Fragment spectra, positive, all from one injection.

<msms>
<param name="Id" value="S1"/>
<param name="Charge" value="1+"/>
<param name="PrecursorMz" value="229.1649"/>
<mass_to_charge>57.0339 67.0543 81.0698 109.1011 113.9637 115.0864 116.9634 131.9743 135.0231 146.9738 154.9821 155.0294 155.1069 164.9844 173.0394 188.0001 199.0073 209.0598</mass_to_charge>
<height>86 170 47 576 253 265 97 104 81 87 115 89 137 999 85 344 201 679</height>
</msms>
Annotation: Composition C10H21N4O2+; not identified further. This scan alone may not settle the call. Much of the strong signal is not assigned to this ion. Eluted at 246 s.

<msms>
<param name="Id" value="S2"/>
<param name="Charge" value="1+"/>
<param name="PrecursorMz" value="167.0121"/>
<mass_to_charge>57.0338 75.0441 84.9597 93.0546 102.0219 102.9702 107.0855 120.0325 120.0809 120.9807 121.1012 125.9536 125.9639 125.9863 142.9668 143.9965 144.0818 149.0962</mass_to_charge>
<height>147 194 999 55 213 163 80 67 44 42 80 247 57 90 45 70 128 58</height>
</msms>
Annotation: Probably not a sample metabolite as such: calcium adduct ion, CaC5H7N2O2+. Eluted at 247 s.

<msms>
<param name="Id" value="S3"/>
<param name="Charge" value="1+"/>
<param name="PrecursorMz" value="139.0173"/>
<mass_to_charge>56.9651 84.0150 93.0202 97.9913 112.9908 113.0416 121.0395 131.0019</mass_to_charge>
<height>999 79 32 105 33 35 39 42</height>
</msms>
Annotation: Probably not a sample metabolite as such: calcium adduct ion, CaC4H7N2O+. Eluted at 247 s.

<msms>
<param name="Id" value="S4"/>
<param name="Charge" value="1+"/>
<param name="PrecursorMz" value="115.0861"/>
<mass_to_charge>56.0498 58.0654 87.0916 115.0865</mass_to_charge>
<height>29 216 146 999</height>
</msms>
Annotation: Tentatively 1,3-Dimethyl-2-imidazolidinone, CN1CCN(C)C1=O (C5H10N2O, [M+H]+). Eluted at 251 s.
Peak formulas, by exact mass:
  115.0865 = C5H11N2O+ (precursor)
  87.0916 = C4H11N2+ loss of CO
  58.0654 = C3H8N+ loss of C2H3NO
  56.0498 = C3H6N+ loss of C2H5NO
Ranked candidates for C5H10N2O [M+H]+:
  1,3-Dimethyl-2-imidazolidinone, CN1CCN(C)C1=O (0.68)
  1-methylpiperazin-2-one, CN1CCNCC1=O (0.07)
  none of these (0.25)

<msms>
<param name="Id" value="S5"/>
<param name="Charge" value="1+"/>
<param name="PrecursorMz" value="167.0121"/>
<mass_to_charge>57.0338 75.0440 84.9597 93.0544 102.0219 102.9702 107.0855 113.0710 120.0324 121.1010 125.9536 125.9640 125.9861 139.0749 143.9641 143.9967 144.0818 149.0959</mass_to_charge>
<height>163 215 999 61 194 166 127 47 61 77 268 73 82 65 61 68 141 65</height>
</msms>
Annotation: Probably not a sample metabolite as such: calcium adduct ion, CaC5H7N2O2+. Eluted at 252 s.

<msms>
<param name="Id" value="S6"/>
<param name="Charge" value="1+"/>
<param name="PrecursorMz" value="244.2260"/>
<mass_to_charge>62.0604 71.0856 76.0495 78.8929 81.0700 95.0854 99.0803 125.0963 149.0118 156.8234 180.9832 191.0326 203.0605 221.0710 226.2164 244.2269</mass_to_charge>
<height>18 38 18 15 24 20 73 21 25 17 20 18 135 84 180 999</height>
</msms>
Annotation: Likely formula C14H29NO2 ([M+H]+, ion C14H30NO2+). Eluted at 253 s.
Peak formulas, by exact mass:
  244.2269 = C14H30NO2+ (precursor)
  226.2164 = C14H28NO+ loss of H2O
  125.0963 = C8H13O+
  99.0803 = C6H11O+
  95.0854 = C7H11+
  81.0700 = C6H9+
  71.0856 = C5H11+
  62.0604 = C2H8NO+

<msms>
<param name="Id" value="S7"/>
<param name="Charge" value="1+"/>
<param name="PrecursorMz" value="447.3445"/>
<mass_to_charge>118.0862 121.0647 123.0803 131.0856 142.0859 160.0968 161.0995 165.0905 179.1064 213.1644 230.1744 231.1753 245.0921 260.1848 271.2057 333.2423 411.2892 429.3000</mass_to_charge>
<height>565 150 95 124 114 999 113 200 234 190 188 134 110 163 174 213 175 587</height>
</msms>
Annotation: Ion formula probably C28H47O4+. This scan alone may not settle the call. Much of the strong signal is not assigned to this ion. Eluted at 253 s.

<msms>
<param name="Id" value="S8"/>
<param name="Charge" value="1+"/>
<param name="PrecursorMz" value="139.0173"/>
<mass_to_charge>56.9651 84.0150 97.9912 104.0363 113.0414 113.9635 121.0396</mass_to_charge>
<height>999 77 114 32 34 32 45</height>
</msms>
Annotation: Probably not a sample metabolite as such: calcium adduct ion, CaC4H7N2O+. Eluted at 254 s.

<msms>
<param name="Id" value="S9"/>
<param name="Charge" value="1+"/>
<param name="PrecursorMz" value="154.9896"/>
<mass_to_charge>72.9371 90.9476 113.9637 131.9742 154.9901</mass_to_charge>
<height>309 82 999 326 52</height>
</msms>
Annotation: Likely inorganic or metal-containing ion. Eluted at 254 s.

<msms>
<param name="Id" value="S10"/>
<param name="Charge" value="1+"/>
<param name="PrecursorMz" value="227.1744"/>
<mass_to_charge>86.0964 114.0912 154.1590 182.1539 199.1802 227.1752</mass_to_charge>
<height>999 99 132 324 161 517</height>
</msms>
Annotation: [M+H]+ of C12H22N2O2; a weak lead is Cyclo(L-leucyl-leucyl), CC(C)CC1NC(=O)C(CC(C)C)NC1=O or something close to it. Likely class: Carboxylic acids and derivatives. Eluted at 255 s.
Peak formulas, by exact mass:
  227.1752 = C12H23N2O2+ (precursor)
  199.1802 = C11H23N2O+ loss of CO
  182.1539 = C11H20NO+ loss of CH3NO
  154.1590 = C10H20N+ loss of C2H3NO2
  114.0912 = C6H12NO+
  86.0964 = C5H12N+
Ranked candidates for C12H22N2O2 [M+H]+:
  Cyclo(L-leucyl-leucyl), CC(C)CC1NC(=O)C(CC(C)C)NC1=O (0.50)
  Cyclo-(Leu-Ile), CCC(C)C1N=C(O)C(CC(C)C)N=C1O (0.04)
  none of these (0.46)

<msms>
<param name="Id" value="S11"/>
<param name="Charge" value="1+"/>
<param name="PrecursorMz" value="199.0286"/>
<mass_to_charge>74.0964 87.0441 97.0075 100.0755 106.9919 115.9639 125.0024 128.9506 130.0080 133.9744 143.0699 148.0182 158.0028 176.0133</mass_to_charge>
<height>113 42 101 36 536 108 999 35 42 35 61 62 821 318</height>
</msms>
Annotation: No confident match or formula. Eluted at 255 s.

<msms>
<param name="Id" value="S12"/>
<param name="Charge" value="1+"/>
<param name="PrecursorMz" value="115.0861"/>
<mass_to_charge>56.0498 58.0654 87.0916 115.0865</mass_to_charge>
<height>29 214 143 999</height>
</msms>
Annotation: Tentatively 1,3-Dimethyl-2-imidazolidinone, CN1CCN(C)C1=O (C5H10N2O, [M+H]+). Eluted at 256 s.
Peak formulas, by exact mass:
  115.0865 = C5H11N2O+ (precursor)
  87.0916 = C4H11N2+ loss of CO
  58.0654 = C3H8N+ loss of C2H3NO
  56.0498 = C3H6N+ loss of C2H5NO
Ranked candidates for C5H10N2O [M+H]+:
  1,3-Dimethyl-2-imidazolidinone, CN1CCN(C)C1=O (0.68)
  1-methylpiperazin-2-one, CN1CCNCC1=O (0.07)
  none of these (0.25)

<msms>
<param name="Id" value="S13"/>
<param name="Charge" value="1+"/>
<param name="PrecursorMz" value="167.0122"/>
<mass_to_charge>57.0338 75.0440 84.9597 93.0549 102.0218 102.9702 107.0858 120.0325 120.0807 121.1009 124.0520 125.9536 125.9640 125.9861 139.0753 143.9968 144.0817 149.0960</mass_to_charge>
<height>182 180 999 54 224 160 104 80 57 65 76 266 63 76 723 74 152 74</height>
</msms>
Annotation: Likely inorganic or metal-containing ion. This scan alone may not settle the call. Eluted at 257 s.

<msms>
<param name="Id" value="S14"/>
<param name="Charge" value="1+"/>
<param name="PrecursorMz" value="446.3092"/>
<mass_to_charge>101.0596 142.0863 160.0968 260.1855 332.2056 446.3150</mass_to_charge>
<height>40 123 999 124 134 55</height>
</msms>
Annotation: Ion formula probably C23H44NO7+. Eluted at 258 s.
Peak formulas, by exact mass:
  446.3150 = C23H44NO7+ (precursor)
  332.2056 = C16H30NO6+
  260.1855 = C13H26NO4+
  160.0968 = C7H14NO3+
  142.0863 = C7H12NO2+
Ranked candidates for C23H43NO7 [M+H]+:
  CCC1CCC(C)C(OC2C(C)CC(C)C(OC3OCC(C)(O)C(NC)C3O)C2O)O1 (0.19)
  none of these (0.81)

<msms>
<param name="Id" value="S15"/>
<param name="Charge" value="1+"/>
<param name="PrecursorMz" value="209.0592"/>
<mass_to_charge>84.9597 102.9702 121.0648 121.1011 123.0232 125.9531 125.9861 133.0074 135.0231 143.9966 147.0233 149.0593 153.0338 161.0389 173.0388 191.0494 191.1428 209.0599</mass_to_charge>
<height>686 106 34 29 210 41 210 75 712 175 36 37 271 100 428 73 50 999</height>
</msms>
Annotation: Neutral losses: H2O to 191.0494, 2 H2O to 173.0388. Eluted at 258 s.

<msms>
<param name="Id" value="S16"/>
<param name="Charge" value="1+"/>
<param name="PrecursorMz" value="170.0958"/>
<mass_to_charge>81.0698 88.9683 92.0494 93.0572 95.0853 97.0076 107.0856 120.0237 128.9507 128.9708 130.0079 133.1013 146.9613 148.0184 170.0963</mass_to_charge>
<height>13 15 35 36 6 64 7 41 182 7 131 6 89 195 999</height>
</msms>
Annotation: Ion formula probably C12H12N+. Eluted at 258 s.

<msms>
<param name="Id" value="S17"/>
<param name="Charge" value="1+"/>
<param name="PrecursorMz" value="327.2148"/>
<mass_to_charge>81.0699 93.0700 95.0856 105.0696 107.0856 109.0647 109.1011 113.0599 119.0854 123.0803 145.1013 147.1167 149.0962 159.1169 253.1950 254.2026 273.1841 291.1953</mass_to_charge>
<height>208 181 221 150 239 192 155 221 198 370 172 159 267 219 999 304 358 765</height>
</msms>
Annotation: Ion formula probably C18H31O5+. This scan alone may not settle the call. Eluted at 259 s.
Peak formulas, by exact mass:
  291.1953 = C18H27O3+ loss of 2 H2O
  273.1841 = C18H25O2+ loss of 3 H2O
  159.1169 = C12H15+
  149.0962 = C10H13O+
  147.1167 = C11H15+
  145.1013 = C11H13+
  123.0803 = C8H11O+
  119.0854 = C9H11+
  113.0599 = C6H9O2+
  109.1011 = C8H13+
  109.0647 = C7H9O+
  107.0856 = C8H11+
  105.0696 = C8H9+
  95.0856 = C7H11+
  93.0700 = C7H9+
  81.0699 = C6H9+
Ranked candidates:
  delta14-10-PhytoF, CCC(O)C=CC1OC(C(O)CCCCCCCC(=O)O)CC1O as [M+H-H2O]+ (0.04)
  CCC(O)C1CC(C=CC=CCCCCCCCC(=O)O)OO1 as [M+H]+ (0.03)
  none of these (0.93)

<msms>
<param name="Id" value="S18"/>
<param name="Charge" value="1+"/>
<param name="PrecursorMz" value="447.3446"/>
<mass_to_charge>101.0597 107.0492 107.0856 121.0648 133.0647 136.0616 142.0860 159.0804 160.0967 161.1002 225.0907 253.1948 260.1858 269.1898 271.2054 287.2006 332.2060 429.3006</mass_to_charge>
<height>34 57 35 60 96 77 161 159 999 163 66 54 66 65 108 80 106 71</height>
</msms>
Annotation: Ion formula probably C28H47O4+. This scan alone may not settle the call. Much of the strong signal is not assigned to this ion. Eluted at 260 s.

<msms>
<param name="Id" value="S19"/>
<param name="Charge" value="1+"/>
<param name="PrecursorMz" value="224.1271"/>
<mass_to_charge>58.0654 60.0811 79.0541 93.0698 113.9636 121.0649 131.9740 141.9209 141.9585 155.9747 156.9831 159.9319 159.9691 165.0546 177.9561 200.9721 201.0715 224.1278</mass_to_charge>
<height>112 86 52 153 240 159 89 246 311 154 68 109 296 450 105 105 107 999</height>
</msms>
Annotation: Composition C12H18NO3+; not identified further. This scan alone may not settle the call. Eluted at 260 s.

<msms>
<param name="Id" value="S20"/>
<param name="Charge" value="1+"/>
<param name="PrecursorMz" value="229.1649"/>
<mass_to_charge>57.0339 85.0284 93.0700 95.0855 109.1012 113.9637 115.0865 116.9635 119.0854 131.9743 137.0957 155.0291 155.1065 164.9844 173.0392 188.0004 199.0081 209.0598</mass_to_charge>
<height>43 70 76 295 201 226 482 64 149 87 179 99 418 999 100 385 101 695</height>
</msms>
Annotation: Composition C10H21N4O2+; not identified further. This scan alone may not settle the call. Much of the strong signal is not assigned to this ion. Eluted at 261 s.

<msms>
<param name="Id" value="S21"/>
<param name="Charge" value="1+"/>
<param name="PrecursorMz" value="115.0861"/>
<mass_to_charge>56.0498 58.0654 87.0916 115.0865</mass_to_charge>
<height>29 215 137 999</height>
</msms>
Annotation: Tentatively 1,3-Dimethyl-2-imidazolidinone, CN1CCN(C)C1=O (C5H10N2O, [M+H]+). Eluted at 262 s.
Peak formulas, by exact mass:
  115.0865 = C5H11N2O+ (precursor)
  87.0916 = C4H11N2+ loss of CO
  58.0654 = C3H8N+ loss of C2H3NO
  56.0498 = C3H6N+ loss of C2H5NO
Ranked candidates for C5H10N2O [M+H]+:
  1,3-Dimethyl-2-imidazolidinone, CN1CCN(C)C1=O (0.68)
  1-methylpiperazin-2-one, CN1CCNCC1=O (0.07)
  none of these (0.25)

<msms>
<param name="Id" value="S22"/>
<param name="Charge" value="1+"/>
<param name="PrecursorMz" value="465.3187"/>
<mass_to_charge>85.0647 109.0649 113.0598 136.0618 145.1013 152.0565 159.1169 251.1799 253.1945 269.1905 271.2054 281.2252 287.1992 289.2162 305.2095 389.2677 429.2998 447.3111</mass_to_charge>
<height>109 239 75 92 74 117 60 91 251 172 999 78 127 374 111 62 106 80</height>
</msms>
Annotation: Likely formula C27H44O6 ([M+H]+, ion C27H45O6+). Likely class: Steroids and steroid derivatives. Eluted at 262 s.
Peak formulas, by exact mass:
  447.3111 = C27H43O5+ loss of H2O
  429.2998 = C27H41O4+ loss of 2 H2O
  389.2677 = C24H37O4+ loss of C3H8O2
  289.2162 = C19H29O2+
  287.1992 = C19H27O2+
  271.2054 = C19H27O+
  253.1945 = C19H25+
  251.1799 = C19H23+
  159.1169 = C12H15+
  145.1013 = C11H13+
  113.0598 = C6H9O2+
  109.0649 = C7H9O+
  85.0647 = C5H9O+

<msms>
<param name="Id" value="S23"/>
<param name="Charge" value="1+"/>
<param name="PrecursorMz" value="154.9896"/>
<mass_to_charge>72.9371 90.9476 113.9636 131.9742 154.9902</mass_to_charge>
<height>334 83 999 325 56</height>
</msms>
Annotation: Likely inorganic or metal-containing ion. Eluted at 263 s.

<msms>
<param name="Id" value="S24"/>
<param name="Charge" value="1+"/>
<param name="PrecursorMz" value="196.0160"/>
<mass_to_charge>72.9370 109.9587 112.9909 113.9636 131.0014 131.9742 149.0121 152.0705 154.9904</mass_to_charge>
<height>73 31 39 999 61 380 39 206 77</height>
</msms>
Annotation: Probably not a sample metabolite as such: iron adduct ion, FeC6H10N3O+. Eluted at 263 s.

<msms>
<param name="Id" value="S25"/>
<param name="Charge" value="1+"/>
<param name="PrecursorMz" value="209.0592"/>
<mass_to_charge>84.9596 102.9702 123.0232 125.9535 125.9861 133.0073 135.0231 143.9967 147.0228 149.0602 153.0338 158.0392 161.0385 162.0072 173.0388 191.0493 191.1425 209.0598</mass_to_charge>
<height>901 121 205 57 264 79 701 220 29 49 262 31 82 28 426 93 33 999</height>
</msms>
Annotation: Probably not a sample metabolite as such: calcium adduct ion, CaC8H13N2O2+. This scan alone may not settle the call. Eluted at 264 s.

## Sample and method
Species: Ovis aries
Instrument: Q Exactive
Study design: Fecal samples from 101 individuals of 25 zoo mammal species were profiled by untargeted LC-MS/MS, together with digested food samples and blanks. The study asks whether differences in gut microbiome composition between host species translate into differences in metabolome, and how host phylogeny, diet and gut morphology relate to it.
Extract: 50% methanol
Material: feces
Method: LC-MS/MS, Q Exactive, DDA
Project: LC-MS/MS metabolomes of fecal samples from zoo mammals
Tags: Feces
